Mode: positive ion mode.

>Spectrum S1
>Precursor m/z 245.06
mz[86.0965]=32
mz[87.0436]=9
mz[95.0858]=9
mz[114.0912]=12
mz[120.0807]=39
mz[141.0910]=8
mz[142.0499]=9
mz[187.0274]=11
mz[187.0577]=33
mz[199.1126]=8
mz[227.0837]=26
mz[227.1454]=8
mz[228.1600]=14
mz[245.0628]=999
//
Fragments with one fitting formula: 142.0499 C6H8NO3+, 141.0910 C8H13O2+, 120.0807 C8H10N+, 114.0912 C6H12NO+, 95.0858 C7H11+, 87.0436 C4H7O2+, 86.0965 C5H12N+. Often a marker: 120.0807 (phenylalanine immonium), 86.0965 (leucine or isoleucine immonium); isomers are possible. No confident formula. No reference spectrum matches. Elutes at 115 s.

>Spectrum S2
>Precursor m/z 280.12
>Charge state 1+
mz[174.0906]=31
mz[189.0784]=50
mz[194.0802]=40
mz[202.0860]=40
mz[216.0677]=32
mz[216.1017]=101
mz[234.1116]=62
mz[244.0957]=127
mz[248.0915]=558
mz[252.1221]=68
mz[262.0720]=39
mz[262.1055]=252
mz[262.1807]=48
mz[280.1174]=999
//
Probably not a sample metabolite as such: calcium adduct ion, CaC11H23NO3Na+. Elutes at 179 s.

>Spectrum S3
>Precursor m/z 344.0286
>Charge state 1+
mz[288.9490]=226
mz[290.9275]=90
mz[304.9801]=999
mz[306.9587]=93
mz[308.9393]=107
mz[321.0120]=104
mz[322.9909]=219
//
Reads as inorganic or metal-containing ion. Elutes at 65 s.

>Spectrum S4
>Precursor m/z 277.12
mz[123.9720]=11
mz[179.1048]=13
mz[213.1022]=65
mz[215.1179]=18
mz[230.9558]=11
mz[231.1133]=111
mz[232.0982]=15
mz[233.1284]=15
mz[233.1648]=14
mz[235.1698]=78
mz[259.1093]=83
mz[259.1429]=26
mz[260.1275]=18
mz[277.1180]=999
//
No confident formula. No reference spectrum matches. Elutes at 112 s.

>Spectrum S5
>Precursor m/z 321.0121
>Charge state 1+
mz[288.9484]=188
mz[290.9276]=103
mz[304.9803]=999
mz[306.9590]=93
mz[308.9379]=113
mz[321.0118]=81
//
Reads as inorganic or metal-containing ion. Elutes at 65 s.

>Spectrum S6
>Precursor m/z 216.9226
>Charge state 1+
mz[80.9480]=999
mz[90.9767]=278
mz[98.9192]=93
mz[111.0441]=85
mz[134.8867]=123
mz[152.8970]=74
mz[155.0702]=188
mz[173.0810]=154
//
Probably not a sample metabolite as such: salt cluster ion, C2H2O4ClNa4+. Elutes at 39 s.

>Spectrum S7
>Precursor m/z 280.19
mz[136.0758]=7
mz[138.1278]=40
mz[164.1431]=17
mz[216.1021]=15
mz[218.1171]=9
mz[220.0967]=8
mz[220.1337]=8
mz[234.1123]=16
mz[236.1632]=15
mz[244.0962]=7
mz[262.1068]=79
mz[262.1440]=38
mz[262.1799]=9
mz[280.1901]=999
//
Fragments with one fitting formula: 164.1431 C11H18N+, 138.1278 C9H16N+, 136.0758 C8H10NO+. No confident formula. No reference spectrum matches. Elutes at 133 s.

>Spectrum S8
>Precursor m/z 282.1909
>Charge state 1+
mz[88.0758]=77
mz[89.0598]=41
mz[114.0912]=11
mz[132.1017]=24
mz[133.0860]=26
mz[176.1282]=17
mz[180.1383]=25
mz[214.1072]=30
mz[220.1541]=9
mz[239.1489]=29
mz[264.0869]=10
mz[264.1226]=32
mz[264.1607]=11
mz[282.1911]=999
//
Fragments with one fitting formula: 133.0860 C6H13O3+, 132.1017 C6H14NO2+, 89.0598 C4H9O2+, 88.0758 C4H10NO+. Often a marker: 133.0860 (polyethylene glycol unit), 89.0598 (polyethylene glycol unit); isomers are possible. No confident formula. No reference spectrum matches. Elutes at 41 s.

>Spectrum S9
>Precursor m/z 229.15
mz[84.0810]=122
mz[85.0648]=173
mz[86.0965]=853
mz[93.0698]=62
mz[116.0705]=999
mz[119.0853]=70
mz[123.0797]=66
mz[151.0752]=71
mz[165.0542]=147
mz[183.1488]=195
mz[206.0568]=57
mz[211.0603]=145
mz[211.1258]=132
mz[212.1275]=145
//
Fragments with one fitting formula: 86.0965 C5H12N+, 84.0810 C5H10N+. Often a marker: 86.0965 (leucine or isoleucine immonium); isomers are possible. No confident formula. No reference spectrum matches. Elutes at 137 s.

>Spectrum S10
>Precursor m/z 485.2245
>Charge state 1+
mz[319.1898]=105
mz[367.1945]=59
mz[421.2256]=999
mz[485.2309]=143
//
No confident formula. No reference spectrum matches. Elutes at 60 s.

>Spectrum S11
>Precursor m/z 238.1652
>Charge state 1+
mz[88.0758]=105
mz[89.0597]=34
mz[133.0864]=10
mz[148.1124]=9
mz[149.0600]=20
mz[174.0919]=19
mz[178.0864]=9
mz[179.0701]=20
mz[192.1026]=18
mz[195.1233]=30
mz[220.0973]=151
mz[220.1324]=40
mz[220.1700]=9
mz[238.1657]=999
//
Fragments with one fitting formula: 133.0864 C6H13O3+, 89.0597 C4H9O2+, 88.0758 C4H10NO+. Often a marker: 89.0597 (polyethylene glycol unit); isomers are possible. No confident formula. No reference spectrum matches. Elutes at 41 s.

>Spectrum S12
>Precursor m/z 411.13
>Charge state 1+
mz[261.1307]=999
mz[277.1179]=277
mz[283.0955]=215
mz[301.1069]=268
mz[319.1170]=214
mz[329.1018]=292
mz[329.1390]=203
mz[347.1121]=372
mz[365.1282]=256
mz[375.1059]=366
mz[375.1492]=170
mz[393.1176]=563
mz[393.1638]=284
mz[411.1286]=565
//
No confident formula. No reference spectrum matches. Elutes at 181 s.

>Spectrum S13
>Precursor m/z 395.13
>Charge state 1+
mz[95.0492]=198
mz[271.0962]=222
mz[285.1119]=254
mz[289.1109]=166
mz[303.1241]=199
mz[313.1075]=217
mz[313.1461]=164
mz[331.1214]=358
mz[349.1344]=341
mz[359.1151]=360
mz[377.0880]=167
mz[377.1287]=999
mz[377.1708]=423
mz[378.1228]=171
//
Fragments with one fitting formula: 95.0492 C6H7O+. No confident formula. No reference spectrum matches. Elutes at 172 s.

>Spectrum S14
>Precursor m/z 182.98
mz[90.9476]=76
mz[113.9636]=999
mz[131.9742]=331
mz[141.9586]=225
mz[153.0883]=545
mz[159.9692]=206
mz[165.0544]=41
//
Probably not a sample metabolite as such: iron adduct ion, FeC6H9NS+. Elutes at 95 s.

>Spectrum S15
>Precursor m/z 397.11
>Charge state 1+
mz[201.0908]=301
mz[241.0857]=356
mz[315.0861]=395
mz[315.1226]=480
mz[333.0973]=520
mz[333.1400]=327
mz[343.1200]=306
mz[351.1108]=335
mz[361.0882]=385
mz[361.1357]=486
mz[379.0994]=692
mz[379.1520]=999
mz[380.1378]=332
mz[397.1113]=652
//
No confident formula. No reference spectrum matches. Elutes at 163 s.

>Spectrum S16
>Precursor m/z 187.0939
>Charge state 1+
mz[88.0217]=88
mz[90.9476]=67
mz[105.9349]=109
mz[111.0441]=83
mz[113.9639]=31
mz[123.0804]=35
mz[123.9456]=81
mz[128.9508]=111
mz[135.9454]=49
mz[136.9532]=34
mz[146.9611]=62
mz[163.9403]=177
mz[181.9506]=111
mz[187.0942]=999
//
Fragments with one fitting formula: 111.0441 C6H7O2+. No confident formula. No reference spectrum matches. Elutes at 129 s.

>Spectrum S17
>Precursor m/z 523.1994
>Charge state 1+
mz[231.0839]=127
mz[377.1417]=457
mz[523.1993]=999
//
No confident formula. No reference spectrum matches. Elutes at 88 s.

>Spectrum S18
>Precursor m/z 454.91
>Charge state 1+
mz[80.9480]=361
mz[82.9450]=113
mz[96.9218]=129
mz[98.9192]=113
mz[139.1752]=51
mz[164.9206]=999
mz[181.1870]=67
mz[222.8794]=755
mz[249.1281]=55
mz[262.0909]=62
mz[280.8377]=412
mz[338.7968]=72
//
Reads as inorganic or metal-containing ion. Elutes at 37 s.

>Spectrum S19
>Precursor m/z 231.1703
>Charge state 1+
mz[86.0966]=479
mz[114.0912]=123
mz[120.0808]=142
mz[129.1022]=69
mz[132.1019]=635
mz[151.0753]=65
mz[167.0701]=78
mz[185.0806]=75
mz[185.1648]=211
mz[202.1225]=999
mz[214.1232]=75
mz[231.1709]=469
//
Fragments with one fitting formula: 132.1019 C6H14NO2+, 129.1022 C6H13N2O+, 114.0912 C6H12NO+, 86.0966 C5H12N+. Often a marker: 86.0966 (leucine or isoleucine immonium); isomers are possible. No confident formula. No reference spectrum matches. Elutes at 163 s.

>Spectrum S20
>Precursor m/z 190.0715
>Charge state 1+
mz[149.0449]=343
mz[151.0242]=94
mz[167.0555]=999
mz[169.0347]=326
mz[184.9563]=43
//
Reads as siloxane background ion. Elutes at 63 s.

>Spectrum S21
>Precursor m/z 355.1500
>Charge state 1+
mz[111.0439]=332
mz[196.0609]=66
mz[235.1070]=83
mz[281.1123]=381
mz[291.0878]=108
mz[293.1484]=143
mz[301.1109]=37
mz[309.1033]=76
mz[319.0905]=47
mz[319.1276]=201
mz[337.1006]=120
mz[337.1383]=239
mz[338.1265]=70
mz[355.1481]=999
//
Fragments with one fitting formula: 111.0439 C6H7O2+. No confident formula. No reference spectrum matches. Elutes at 131 s.

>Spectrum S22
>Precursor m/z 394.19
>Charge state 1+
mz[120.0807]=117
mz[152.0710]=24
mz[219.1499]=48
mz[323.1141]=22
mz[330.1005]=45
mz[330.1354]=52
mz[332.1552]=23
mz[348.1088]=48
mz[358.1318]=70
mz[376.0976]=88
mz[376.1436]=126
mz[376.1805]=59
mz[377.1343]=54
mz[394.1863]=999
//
Fragments with one fitting formula: 152.0710 C8H10NO2+, 120.0807 C8H10N+. Often a marker: 120.0807 (phenylalanine immonium); isomers are possible. No confident formula. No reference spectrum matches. Elutes at 170 s.

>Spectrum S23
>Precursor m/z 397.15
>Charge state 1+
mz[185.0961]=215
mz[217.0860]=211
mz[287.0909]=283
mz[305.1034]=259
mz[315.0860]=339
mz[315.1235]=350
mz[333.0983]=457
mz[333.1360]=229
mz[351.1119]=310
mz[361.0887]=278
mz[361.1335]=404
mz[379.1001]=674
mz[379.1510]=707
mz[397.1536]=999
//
No confident formula. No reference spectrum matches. Elutes at 171 s.

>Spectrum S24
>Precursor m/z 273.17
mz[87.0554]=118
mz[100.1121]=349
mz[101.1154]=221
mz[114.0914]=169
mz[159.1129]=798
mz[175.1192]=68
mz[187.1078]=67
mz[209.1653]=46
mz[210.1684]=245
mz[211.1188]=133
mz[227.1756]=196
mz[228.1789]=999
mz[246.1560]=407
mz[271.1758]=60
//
Fragments with one fitting formula: 114.0914 C6H12NO+, 100.1121 C6H14N+, 87.0554 C3H7N2O+. No confident formula. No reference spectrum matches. Elutes at 175 s.

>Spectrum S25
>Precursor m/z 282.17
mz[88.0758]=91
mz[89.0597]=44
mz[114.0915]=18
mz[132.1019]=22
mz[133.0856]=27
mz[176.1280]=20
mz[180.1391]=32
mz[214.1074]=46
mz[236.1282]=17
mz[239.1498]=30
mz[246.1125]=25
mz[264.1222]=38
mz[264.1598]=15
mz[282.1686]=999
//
Fragments with one fitting formula: 133.0856 C6H13O3+, 132.1019 C6H14NO2+, 114.0915 C6H12NO+, 89.0597 C4H9O2+, 88.0758 C4H10NO+. Often a marker: 133.0856 (polyethylene glycol unit), 89.0597 (polyethylene glycol unit); isomers are possible. No confident formula. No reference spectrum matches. Elutes at 42 s.

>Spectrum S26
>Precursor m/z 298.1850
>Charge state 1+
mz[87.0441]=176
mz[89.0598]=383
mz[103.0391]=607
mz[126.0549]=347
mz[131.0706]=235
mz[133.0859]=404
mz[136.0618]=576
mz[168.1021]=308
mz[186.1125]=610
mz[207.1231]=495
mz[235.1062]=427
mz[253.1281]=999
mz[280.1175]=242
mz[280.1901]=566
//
Fragments with one fitting formula: 133.0859 C6H13O3+, 126.0549 C6H8NO2+, 89.0598 C4H9O2+, 87.0441 C4H7O2+. Often a marker: 133.0859 (polyethylene glycol unit), 89.0598 (polyethylene glycol unit); isomers are possible. No confident formula. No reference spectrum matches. Elutes at 150 s.

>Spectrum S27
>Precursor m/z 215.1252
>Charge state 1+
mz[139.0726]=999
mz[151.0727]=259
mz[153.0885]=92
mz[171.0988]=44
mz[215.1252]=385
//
No confident formula. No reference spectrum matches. Elutes at 89 s.

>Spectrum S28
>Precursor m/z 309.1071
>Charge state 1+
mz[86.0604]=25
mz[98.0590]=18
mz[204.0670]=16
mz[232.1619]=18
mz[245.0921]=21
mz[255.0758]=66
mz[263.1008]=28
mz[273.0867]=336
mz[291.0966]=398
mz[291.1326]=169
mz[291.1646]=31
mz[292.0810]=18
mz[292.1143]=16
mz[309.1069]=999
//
Fragments with one fitting formula: 86.0604 C4H8NO+. No confident formula. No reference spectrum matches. Elutes at 90 s.

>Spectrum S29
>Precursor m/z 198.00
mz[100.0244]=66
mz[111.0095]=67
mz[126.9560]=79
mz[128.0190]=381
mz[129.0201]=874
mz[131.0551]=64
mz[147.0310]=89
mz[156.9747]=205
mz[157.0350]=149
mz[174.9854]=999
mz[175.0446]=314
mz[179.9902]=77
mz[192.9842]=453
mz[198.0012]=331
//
Probably not a sample metabolite as such: calcium adduct ion, CaC5H8N3OS+. Elutes at 34 s.

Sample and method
Source given for the study: environmental samples
Instrument: Q Exactive
Run details: material: coral reef seawater dissolved organic matter; setting: coral reef; extract: PPL solid phase extraction
Dataset: Coral Reef DOM - HRAMP
